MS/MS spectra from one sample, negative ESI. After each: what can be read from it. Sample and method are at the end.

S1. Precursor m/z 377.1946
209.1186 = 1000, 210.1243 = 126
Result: Composition C19H30NaO6-; not identified further. Likely class: Fatty Acyls. This ion alone may not settle the call.
Assigned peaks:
- 209.1186 C12H17O3-

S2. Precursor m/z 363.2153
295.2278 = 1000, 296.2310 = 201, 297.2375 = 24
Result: Composition C19H32NaO5-; not identified further. This ion alone may not settle the call.
Assigned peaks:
- 295.2278 C18H31O3-

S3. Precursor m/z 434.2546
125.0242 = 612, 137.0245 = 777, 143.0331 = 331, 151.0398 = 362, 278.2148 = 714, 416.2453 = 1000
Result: Ion formula probably C24H36NO6-. CE 50.
Assigned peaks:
- 125.0242 C6H5O3-
- 137.0245 C7H5O3-
- 151.0398 C8H7O3-
- 416.2453 C24H34NO5-

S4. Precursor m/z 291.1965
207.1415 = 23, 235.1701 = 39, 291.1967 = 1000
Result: Likely formula C18H28O3 ([M-H]-, ion C18H27O3-). A better scan would help confirm this. CE 50.
Assigned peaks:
- 235.1701 C15H23O2-
- 291.1967 C18H27O3- precursor
Chance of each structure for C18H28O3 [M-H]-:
- 12,13(S)-EOTrE, CCC=CCC1OC1=CC=CCCCCCCCC(=O)O, p=0.13
- none of these, p=0.87

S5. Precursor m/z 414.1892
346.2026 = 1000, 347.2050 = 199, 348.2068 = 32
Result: Likely formula C20H29NO4 ([M-H+HCOONa]-, ion C21H29NNaO6-). This ion alone may not settle the call.
Assigned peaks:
- 346.2026 C20H28NO4-

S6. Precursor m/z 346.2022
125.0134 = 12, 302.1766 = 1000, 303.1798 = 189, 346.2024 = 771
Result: Likely formula C20H29NO4 ([M-H]-, ion C20H28NO4-). CE 50.
Assigned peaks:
- 302.1766 C18H24NO3-
- 346.2024 C20H28NO4- precursor

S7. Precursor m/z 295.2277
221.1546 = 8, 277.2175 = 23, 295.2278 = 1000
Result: Composition C18H31O3-; not identified further. Likely class: Fatty Acyls. A better scan would help confirm this.
Assigned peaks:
- 221.1546 C14H21O2-
- 277.2175 C18H29O2-
- 295.2278 C18H31O3- precursor

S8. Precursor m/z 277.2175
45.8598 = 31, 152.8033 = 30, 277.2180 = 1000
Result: Ion formula probably C18H29O2-. This ion alone may not settle the call. CE 50.
